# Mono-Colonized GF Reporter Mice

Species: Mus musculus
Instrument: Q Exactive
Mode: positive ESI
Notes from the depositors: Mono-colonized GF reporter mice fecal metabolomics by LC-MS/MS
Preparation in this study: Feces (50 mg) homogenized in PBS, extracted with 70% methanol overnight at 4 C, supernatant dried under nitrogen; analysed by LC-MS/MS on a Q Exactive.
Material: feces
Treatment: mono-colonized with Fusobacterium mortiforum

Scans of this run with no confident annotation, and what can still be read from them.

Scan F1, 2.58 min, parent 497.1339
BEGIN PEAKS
(130.050,999) C5H8NO3+
(76.022,966) C2H6NS+
(275.070,816) C10H15N2O5S+
(148.040,553) C8H6NO2+
(189.033,400)
(172.061,385) C7H10NO4+
(247.075,297)
(179.049,241)
(229.064,183)
(162.022,157) C5H8NO3S+
(276.073,103)
(84.044,89) C4H6NO+
(350.102,79) C12H20N3O7S+ loss of C8H5NO2
(142.032,71) C6H8NOS+
(257.059,64)
(170.027,62) C7H8NO2S+
(143.028,45) C5H7N2OS+
(116.017,40) C4H6NOS+
(131.054,40)
(282.091,38)
(58.996,35)
(149.043,35)
(145.061,32)
(248.079,31)
(70.066,31)
(215.049,31)
(245.059,31)
(233.060,30)
(173.064,28)
(183.059,28)
(162.037,27)
(332.091,27)
(144.012,26)
(378.113,24)
(120.045,23)
(86.097,22)
END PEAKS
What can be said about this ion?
Likely formula C20H24N4O9S ([M+H]+, ion C20H25N4O9S+). Likely class: Carboxylic acids and derivatives.

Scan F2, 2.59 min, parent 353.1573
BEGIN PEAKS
(353.157,999) C16H26NaO7+ (precursor)
(265.141,717) C13H22NaO4+ loss of C3H4O3
(209.079,425) C9H14NaO4+ loss of C7H12O3
(223.094,127) C10H16NaO4+ loss of C6H10O3
(113.060,97) C6H9O2+
(97.065,95) C6H9O+
(247.130,88) C13H20NaO3+ loss of C3H6O4
(99.044,69) C5H7O2+
(91.890,67)
(123.081,62) C8H11O+
(111.005,61) C3H4NaO3+
(266.145,60)
(101.060,60) C5H9O2+
(115.076,55) C6H11O2+
(111.081,50) C7H11O+
(70.065,45)
(67.055,43) C5H7+
(234.149,43)
(167.068,41) C7H12NaO3+ loss of C9H14O4
(267.120,37) C12H20NaO5+ loss of C4H6O2
(69.070,34) C5H9+
(288.322,32)
(59.050,31) C3H7O+
(123.042,30) C5H8NaO2+
(125.060,29) C7H9O2+
(191.068,29)
(80.948,28)
(81.070,27)
(158.092,27)
END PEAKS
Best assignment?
Ion formula probably C16H26NaO7+.

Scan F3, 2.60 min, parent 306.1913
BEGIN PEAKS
(70.065,999) C4H8N+
(169.086,840)
(115.076,478) C6H11O2+ loss of C8H17NO4
(97.065,411) C6H9O+
(109.065,352) C7H9O+ loss of C7H19NO5
(112.087,338)
(177.055,184)
(127.076,169) C7H11O2+ loss of C7H17NO4
(101.060,141) C5H9O2+
(113.060,139) C6H9O2+ loss of C8H19NO4
(123.081,135) C8H11O+ loss of C6H17NO5
(121.102,132) C9H13+ loss of C5H15NO6
(185.118,129) C10H17O3+ loss of C4H11NO3
(71.069,122)
(183.102,120)
(111.044,110) C6H7O2+ loss of C8H21NO4
(99.081,105) C6H11O+
(69.070,105) C5H9+
(95.086,104) C7H11+
(139.112,95) C9H15O+ loss of C5H13NO5
(165.091,93) C10H13O2+ loss of C4H15NO4
(170.090,93)
(59.050,90) C3H7O+
(99.044,87) C5H7O2+
(187.097,78) C9H15O4+ loss of C5H13NO2
(55.055,78) C4H7+
(139.076,70) C8H11O2+ loss of C6H17NO4
(167.107,69) C10H15O2+ loss of C4H13NO4
(113.091,65)
(141.092,63) C8H13O2+ loss of C6H15NO4
(83.049,58) C5H7O+
(93.070,58) C7H9+
(86.097,53) C5H12N+
(95.049,52) C6H7O+
(125.060,51) C7H9O2+ loss of C7H19NO4
(91.890,48)
END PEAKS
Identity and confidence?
Ion formula probably C14H28NO6+. This scan alone may not settle the call.

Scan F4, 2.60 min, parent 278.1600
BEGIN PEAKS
(120.081,999)
(97.065,528) C6H9O+ loss of C6H15NO5
(115.076,514) C6H11O2+ loss of C6H13NO4
(86.097,458)
(169.086,396) C9H13O3+ loss of C3H11NO3
(101.060,240) C5H9O2+ loss of C7H15NO4
(109.065,220) C7H9O+ loss of C5H15NO5
(125.060,173) C7H9O2+ loss of C5H15NO4
(127.076,170) C7H11O2+ loss of C5H13NO4
(123.081,97) C8H11O+ loss of C4H13NO5
(165.091,88) C10H13O2+ loss of C2H11NO4
(59.050,84) C3H7O+
(121.102,83) C9H13+ loss of C3H11NO6
(166.086,81) C9H12NO2+ loss of C3H12O4
(139.112,77) C9H15O+ loss of C3H9NO5
(185.118,71) C10H17O3+ loss of C2H7NO3
(111.044,70) C6H7O2+ loss of C6H17NO4
(69.070,65) C5H9+
(187.097,62) C9H15O4+ loss of C3H9NO2
(99.081,61) C6H11O+ loss of C6H13NO5
(143.071,60) C7H11O3+ loss of C5H13NO3
(167.107,52) C10H15O2+ loss of C2H9NO4
(132.102,48)
(55.055,45) C4H7+
(85.029,44) C4H5O2+ loss of C8H19NO4
(80.948,43)
(149.024,42) C8H5O3+ loss of C4H19NO3
(99.044,41) C5H7O2+ loss of C7H17NO4
(81.070,39)
(157.122,39)
(57.034,36)
(116.079,34)
(73.065,34)
(79.055,32)
(170.089,31)
(83.049,30)
END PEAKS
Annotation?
Composition C12H24NO6+; not identified further. This scan alone may not settle the call.

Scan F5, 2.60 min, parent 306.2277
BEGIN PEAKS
(70.065,999)
(169.086,870)
(112.087,473)
(115.076,420) C6H11O2+ loss of C9H21NO3
(97.065,315) C6H9O+
(109.065,292) C7H9O+ loss of C8H23NO4
(187.097,234)
(127.076,227) C7H11O2+ loss of C8H21NO3
(185.117,201)
(123.081,185) C8H11O+ loss of C7H21NO4
(101.060,151) C5H9O2+
(170.090,122)
(113.060,108) C6H9O2+ loss of C9H23NO3
(111.044,108) C6H7O2+ loss of C9H25NO3
(177.055,107)
(183.102,107)
(99.044,106) C5H7O2+
(99.080,92) C6H11O+
(141.092,88) C8H13O2+ loss of C7H19NO3
(139.112,84) C9H15O+ loss of C6H17NO4
(306.228,82) C15H32NO5+ (precursor)
(95.086,76) C7H11+
(157.123,74) C9H17O2+ loss of C6H15NO3
(59.050,74) C3H7O+
(55.055,71) C4H7+
(121.102,68) C9H13+ loss of C6H19NO5
(57.034,65) C3H5O+
(111.081,64) C7H11O+ loss of C8H21NO4
(211.097,62)
(69.070,62) C5H9+
(81.070,54) C6H9+
(229.107,54)
(271.119,53)
(71.069,50)
(113.091,48)
(167.107,46) C10H15O2+ loss of C5H17NO3
END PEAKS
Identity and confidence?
Ion formula probably C15H32NO5+.

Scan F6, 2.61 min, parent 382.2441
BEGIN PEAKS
(97.065,999) C6H9O+
(123.081,531) C8H11O+
(95.086,401) C7H11+
(101.060,390) C5H9O2+
(131.071,387) C6H11O3+
(141.091,316) C8H13O2+
(115.076,283) C6H11O2+
(99.081,218) C6H11O+
(59.050,213) C3H7O+
(113.060,204) C6H9O2+
(57.034,186) C3H5O+
(55.055,162) C4H7+
(69.070,147) C5H9+
(99.044,147) C5H7O2+
(130.087,112)
(111.081,108) C7H11O+
(125.060,106) C7H9O2+
(165.091,102) C10H13O2+
(86.097,98)
(84.081,94)
(98.068,86)
(85.029,82) C4H5O2+
(120.094,80)
(148.904,79)
(110.072,73)
(118.957,73)
(279.291,72)
(98.922,66)
(67.055,65) C5H7+
(92.939,62)
(52.082,60)
(58.053,56)
END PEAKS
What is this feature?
Likely formula C17H32O8 ([M+NH4]+, ion C17H36NO8+).

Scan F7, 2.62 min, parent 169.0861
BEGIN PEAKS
(109.065,999) C7H9O+ loss of C2H4O2
(123.081,447) C8H11O+ loss of CH2O2
(81.070,419) C6H9+ loss of C3H4O3
(125.108,200)
(111.044,199) C6H7O2+ loss of C3H6O
(100.112,164)
(169.086,107) C9H13O3+ (precursor)
(146.030,104)
(124.112,92)
(128.020,91)
(110.068,67)
(79.054,66) C6H7+ loss of C3H6O3
(126.055,57)
(111.081,57) C7H11O+ loss of C2H2O2
(151.076,55) C9H11O2+ loss of H2O
(127.076,54) C7H11O2+ loss of C2H2O
(88.953,52)
(84.960,48)
(141.091,44) C8H13O2+ loss of CO
(140.131,42)
(99.081,41) C6H11O+ loss of C3H2O2
(123.117,40)
(142.147,37)
(93.070,37)
(113.060,36)
(107.086,36)
(118.035,36)
(124.084,35)
(72.081,33)
(97.065,32)
(128.071,31)
(82.073,30)
(125.060,30)
(147.025,29)
(83.049,29)
(152.071,29)
END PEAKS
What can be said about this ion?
Likely formula C9H12O3 ([M+H]+, ion C9H13O3+).
Structure candidates for C9H12O3 [M+H]+, most likely first: 3-methyl-2-(3-oxobutyl)-2H-furan-5-one, CC(=O)CCC1OC(=O)C=C1C 0.09; 3,5-dimethyl-5-(2-oxopropyl)furan-2-one, CC(=O)CC1(C)C=C(C)C(=O)O1 0.05; CC(=O)CCC1=C(C)COC1=O (in silico) 0.04; not listed 0.82

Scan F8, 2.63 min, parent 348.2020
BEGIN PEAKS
(169.086,999) C9H13O3+ loss of C7H17NO4
(109.065,360) C7H9O+
(123.081,170) C8H11O+
(74.097,155)
(101.060,138) C5H9O2+
(97.065,122) C6H9O+
(170.089,118)
(99.044,73) C5H7O2+
(111.044,72) C6H7O2+
(125.060,61) C7H9O2+
(313.165,55) C16H25O6+ loss of H2O + NH3
(131.071,55) C6H11O3+
(183.102,53) C10H15O3+ loss of C6H15NO4
(121.101,52) C9H13+
(127.076,52) C7H11O2+
(141.091,52) C8H13O2+
(113.060,49) C6H9O2+
(59.050,42) C3H7O+
(88.076,41)
(91.890,41)
(111.081,40)
(83.049,38)
(95.086,34)
(139.112,32)
(93.070,32)
(81.070,32)
(72.081,29)
(151.076,29)
(70.065,28)
(267.160,27)
(165.091,25)
(103.039,23)
(179.107,23)
(139.076,23)
(89.107,22)
(339.233,22)
END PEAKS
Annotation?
Likely formula C16H26O7 ([M+NH4]+, ion C16H30NO7+).

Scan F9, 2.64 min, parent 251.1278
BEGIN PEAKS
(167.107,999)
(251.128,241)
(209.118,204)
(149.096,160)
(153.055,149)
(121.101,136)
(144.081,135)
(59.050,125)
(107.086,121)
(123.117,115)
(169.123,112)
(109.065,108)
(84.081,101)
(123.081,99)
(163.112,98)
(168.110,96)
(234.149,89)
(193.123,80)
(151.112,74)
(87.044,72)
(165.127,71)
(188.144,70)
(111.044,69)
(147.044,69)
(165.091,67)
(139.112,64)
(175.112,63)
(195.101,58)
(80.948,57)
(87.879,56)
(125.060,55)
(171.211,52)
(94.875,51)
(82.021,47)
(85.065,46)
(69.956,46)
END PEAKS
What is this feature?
Losses from the precursor: C2H2O to 209.118. Low-mass fragments fit 169.123 C10H17O2+, 163.112 C11H15O+, 153.055 C8H9O3+, 151.112 C10H15O+, 149.096 C10H13O+, 144.081 C10H10N+, 139.112 C9H15O+, 125.060 C7H9O2+, 123.117 C9H15+, 123.081 C8H11O+, 121.101 C9H13+, 111.044 C6H7O2+, 109.065 C7H9O+, 107.086 C8H11+, 87.044 C4H7O2+, 84.081 C5H10N+, 59.050 C3H7O+. Formula: undetermined. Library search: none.

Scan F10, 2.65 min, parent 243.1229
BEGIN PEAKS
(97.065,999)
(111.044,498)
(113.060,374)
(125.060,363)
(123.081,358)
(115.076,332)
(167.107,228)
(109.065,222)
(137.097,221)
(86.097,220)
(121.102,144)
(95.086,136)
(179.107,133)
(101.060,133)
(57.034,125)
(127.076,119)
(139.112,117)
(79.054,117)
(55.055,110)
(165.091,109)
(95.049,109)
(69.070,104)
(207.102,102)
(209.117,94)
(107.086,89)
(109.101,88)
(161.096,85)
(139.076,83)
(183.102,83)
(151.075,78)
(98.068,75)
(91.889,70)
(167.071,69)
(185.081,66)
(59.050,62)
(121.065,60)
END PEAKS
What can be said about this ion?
Losses from the precursor: 2 H2O to 207.102, CH2O2 + H2O to 179.107, C6H10O4 to 97.065. Low-mass fragments fit 167.071 C9H11O3+, 139.112 C9H15O+, 139.076 C8H11O2+, 137.097 C9H13O+, 127.076 C7H11O2+, 125.060 C7H9O2+, 123.081 C8H11O+, 121.102 C9H13+, 121.065 C8H9O+, 115.076 C6H11O2+, 113.060 C6H9O2+, 111.044 C6H7O2+, 109.101 C8H13+, 109.065 C7H9O+, 107.086 C8H11+, 101.060 C5H9O2+, 97.065 C6H9O+, 95.086 C7H11+, 95.049 C6H7O+, 86.097 C5H12N+, 79.054 C6H7+, 69.070 C5H9+, 59.050 C3H7O+, 57.034 C3H5O+, 55.055 C4H7+. Often a marker: 86.097 (leucine or isoleucine immonium); isomers are possible. Formula: undetermined. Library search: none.

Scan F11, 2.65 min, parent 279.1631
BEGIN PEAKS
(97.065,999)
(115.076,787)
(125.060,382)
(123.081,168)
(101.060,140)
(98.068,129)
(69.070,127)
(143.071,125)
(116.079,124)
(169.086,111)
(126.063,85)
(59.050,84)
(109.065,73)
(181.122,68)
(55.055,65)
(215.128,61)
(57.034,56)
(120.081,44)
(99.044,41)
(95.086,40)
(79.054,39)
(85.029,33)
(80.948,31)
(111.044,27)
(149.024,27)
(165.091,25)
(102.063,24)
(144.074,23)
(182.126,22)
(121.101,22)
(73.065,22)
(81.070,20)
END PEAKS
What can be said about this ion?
Likely formula C12H20O6 ([M+NH4]+, ion C12H24NO6+). The selected precursor is its M+1 isotope peak.

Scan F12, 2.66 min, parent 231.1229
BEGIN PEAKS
(123.081,999) C8H11O+ loss of C3H8O4
(121.101,417) C9H13+ loss of C2H6O5
(101.060,231) C5H9O2+ loss of C6H10O3
(59.050,142) C3H7O+ loss of C8H12O4
(93.070,111) C7H9+ loss of C4H10O5
(179.107,102)
(73.065,93) C4H9O+ loss of C7H10O4
(124.084,85)
(99.044,72) C5H7O2+ loss of C6H12O3
(167.107,70) C10H15O2+ loss of CH2O2 + H2O
(122.105,70)
(97.065,67) C6H9O+ loss of C5H10O4
(197.118,66)
(111.081,57) C7H11O+ loss of C4H8O4
(109.101,57) C8H13+ loss of C3H6O5
(121.065,50) C8H9O+ loss of C3H10O4
(139.112,50) C9H15O+ loss of C2H4O4
(173.118,49) C9H17O3+ loss of C2H2O2
(55.055,48) C4H7+ loss of C7H12O5
(169.122,48) C10H17O2+ loss of CH2O3
(91.889,47)
(71.050,42) C4H7O+ loss of C7H12O4
(161.096,41)
(109.065,39)
(57.034,36)
(95.086,33)
(125.096,30)
(67.055,30)
(79.054,30)
(151.112,28)
(208.956,28)
(81.070,27)
(119.086,25)
(129.091,25)
(115.076,25)
(127.112,25)
END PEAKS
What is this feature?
Ion formula probably C11H19O5+.

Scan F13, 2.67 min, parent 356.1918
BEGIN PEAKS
(163.133,999) C8H19O3+ loss of C6H11NO6
(107.070,442) C4H11O3+
(89.060,380) C4H9O2+
(209.079,294)
(123.042,177)
(223.094,163)
(90.977,143)
(70.065,128)
(141.018,121) C6H5O4+
(267.120,119)
(55.055,114) C4H7+
(220.935,100)
(84.081,90)
(340.115,84)
(211.094,82)
(125.021,79)
(137.058,77)
(123.081,71) C8H11O+
(181.084,66)
(163.864,66)
(101.096,63) C6H13O+
(191.069,62)
(83.086,60) C6H11+
(85.029,60) C4H5O2+
(192.143,60)
(164.137,58)
(127.989,57)
END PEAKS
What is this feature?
Likely formula C14H26O9 ([M+NH4]+, ion C14H30NO9+). This ion alone may not settle the call.

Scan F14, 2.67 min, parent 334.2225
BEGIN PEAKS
(97.065,999) C6H9O+
(70.065,571)
(115.076,474) C6H11O2+
(123.081,453) C8H11O+
(74.097,452)
(101.060,445) C5H9O2+
(95.049,276) C6H7O+
(169.086,261) C9H13O3+ loss of C7H19NO3
(95.086,250) C7H11+
(99.044,242) C5H7O2+
(112.087,237)
(139.076,202) C8H11O2+ loss of C8H21NO4
(125.060,195) C7H9O2+
(109.065,189) C7H9O+
(109.101,147) C8H13+
(113.060,129) C6H9O2+
(179.107,122) C11H15O2+ loss of C5H17NO4
(137.096,122) C9H13O+ loss of C7H19NO5
(93.070,119) C7H9+
(165.091,111) C10H13O2+ loss of C6H19NO4
(111.081,102) C7H11O+
(59.050,89) C3H7O+
(155.107,88) C9H15O2+ loss of C7H17NO4
(83.049,87) C5H7O+
(84.081,86)
(195.102,85)
(155.071,83) C8H11O3+ loss of C8H21NO3
(153.091,80) C9H13O2+ loss of C7H19NO4
(55.055,78) C4H7+
(137.060,76) C8H9O2+ loss of C8H23NO4
(131.071,71) C6H11O3+
(176.107,70) C11H14NO+ loss of C5H18O5
(88.076,69)
(111.044,69) C6H7O2+
(81.070,61) C6H9+
(135.081,58) C9H11O+ loss of C7H21NO5
END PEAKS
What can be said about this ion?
Ion formula probably C16H32NO6+.

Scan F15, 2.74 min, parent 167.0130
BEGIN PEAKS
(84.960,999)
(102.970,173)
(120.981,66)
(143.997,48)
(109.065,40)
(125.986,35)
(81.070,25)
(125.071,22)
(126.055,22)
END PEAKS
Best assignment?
Likely inorganic or metal-containing ion.

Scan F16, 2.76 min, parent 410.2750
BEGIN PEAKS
(97.065,999) C6H9O+
(131.071,630) C6H11O3+
(123.081,614) C8H11O+
(101.060,490) C5H9O2+
(95.086,329) C7H11+
(113.060,325) C6H9O2+
(216.139,308) C14H18NO+ loss of C5H22O7
(115.076,287) C6H11O2+
(141.091,235) C8H13O2+
(120.081,218)
(59.050,214) C3H7O+
(99.080,203) C6H11O+
(99.044,200) C5H7O2+
(111.081,176) C7H11O+
(55.055,145) C4H7+
(137.097,135) C9H13O+
(125.060,131) C7H9O2+
(86.097,115)
(201.116,110) C13H15NO+•
(85.029,100) C4H5O2+
(69.070,93) C5H9+
(67.055,93) C5H7+
(83.049,87) C5H7O+
(73.065,84) C4H9O+
(71.049,83) C4H7O+
(57.034,78) C3H5O+
(119.086,77) C9H11+
(98.068,75)
(75.044,65) C3H7O2+
(155.908,61)
(70.065,54)
(85.065,53) C5H9O+
(116.070,52)
(84.081,51)
(81.070,49) C6H9+
(299.362,48)
END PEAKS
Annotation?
Ion formula probably C19H40NO8+.
